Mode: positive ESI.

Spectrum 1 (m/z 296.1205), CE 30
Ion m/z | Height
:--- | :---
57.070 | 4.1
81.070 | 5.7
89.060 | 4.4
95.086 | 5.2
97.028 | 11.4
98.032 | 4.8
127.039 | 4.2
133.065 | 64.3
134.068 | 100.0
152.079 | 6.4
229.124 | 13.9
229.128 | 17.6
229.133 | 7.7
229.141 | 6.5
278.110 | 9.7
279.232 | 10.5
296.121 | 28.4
Ion formula probably C15H19O6+. What was isolated is the M+1 isotope of that ion.
